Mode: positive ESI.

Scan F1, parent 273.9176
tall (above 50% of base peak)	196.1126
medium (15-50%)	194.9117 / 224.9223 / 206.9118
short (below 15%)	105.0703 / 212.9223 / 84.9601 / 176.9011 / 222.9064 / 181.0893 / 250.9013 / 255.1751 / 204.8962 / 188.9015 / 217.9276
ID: Reads as inorganic or metal-containing ion. Collision energy 25.

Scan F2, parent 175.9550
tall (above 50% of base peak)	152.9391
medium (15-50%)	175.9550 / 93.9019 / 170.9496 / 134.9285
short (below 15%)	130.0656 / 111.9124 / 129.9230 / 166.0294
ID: Reads as inorganic or metal-containing ion. Collision energy 25.

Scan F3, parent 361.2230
tall (above 50% of base peak)	129.0187 [C5H5O4+] / 185.0813 [C9H13O4+]
short (below 15%)	157.0137 [C6H5O5+] / 90.9768 / 111.0080 [C5H3O3+] / 214.9182 / 205.0007 / 80.9481
ID: [M+H]+ of C18H32O7; best candidate, uncertain: Tributyl citrate, CCCCOC(=O)CC(O)(CC(=O)OCCCC)C(=O)OCCCC. Likely class: Carboxylic acids and derivatives. This ion alone may not settle the call. Collision energy 25.

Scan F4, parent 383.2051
tall (above 50% of base peak)	383.2049 [C18H32NaO7+ precursor]
short (below 15%)	327.1422 [C14H24NaO7+ loss of C4H8] / 267.1212 [C12H20NaO5+] / 281.1365 [C13H22NaO5+] / 336.8963 / 337.8343 / 308.9011
ID: [M+Na]+ of C18H32O7; best candidate, uncertain: Tributyl citrate, CCCCOC(=O)CC(O)(CC(=O)OCCCC)C(=O)OCCCC. Likely class: Carboxylic acids and derivatives. Collision energy 25.
Ranked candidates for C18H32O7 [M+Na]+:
- Tributyl citrate, CCCCOC(=O)CC(O)(CC(=O)OCCCC)C(=O)OCCCC: 0.69
- tris(2-methylpropyl) 2-hydroxypropane-1,2,3-tricarboxylate, CC(C)COC(=O)CC(O)(CC(=O)OCC(C)C)C(=O)OCC(C)C: 0.12
- something else: 0.19

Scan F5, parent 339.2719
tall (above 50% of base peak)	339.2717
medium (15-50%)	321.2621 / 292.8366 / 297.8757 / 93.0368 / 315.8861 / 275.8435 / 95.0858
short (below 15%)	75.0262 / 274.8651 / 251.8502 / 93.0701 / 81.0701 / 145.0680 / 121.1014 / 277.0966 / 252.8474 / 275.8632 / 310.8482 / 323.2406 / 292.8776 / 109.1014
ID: Mass differences fit H2O to 321.2621. By mass alone: 121.1014 C9H13+, 109.1014 C8H13+, 95.0858 C7H11+, 93.0701 C7H9+, 81.0701 C6H9+. Collision energy 25.

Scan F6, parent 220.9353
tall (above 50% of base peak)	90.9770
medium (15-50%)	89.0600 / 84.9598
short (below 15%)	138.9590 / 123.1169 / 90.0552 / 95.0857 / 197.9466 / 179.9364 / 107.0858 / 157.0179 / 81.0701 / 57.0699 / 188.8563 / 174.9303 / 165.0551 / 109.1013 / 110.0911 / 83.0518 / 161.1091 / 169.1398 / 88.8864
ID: Reads as inorganic or metal-containing ion. Collision energy 25.

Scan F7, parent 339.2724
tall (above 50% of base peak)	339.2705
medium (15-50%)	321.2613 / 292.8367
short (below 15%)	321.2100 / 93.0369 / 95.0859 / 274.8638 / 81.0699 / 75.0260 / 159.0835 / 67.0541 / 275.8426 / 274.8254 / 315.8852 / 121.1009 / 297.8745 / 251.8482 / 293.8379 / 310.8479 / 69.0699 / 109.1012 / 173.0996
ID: Mass differences fit H2O to 321.2613. By mass alone: 121.1009 C9H13+, 109.1012 C8H13+, 95.0859 C7H11+, 81.0699 C6H9+, 69.0699 C5H9+, 67.0541 C5H7+. Collision energy 25.

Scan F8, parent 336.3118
tall (above 50% of base peak)	89.0601 / 151.0969 [C6H15O4+] / 271.8674
medium (15-50%)	133.0863 / 289.8780 / 57.0701 [C4H9+] / 71.0859 [C5H11+] / 209.8671 / 272.8661 / 85.1015 [C6H13+]
short (below 15%)	308.9003 / 294.8834 / 253.8571 / 270.8701 / 319.2848 [C18H39O4+ loss of NH3] / 227.8782 / 290.8772 / 254.8555 / 288.8810
ID: [M+NH4]+ of C18H38O4; a weak lead is Triethylene Glycol Monododecyl Ether, CCCCCCCCCCCCOCCOCCOCCO or something close to it. Likely class: Organooxygen compounds. Collision energy 25.
Ranked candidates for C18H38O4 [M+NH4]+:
- Triethylene Glycol Monododecyl Ether, CCCCCCCCCCCCOCCOCCOCCO: 0.43
- something else: 0.57

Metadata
Organism listed for the study: Homo sapiens
Title: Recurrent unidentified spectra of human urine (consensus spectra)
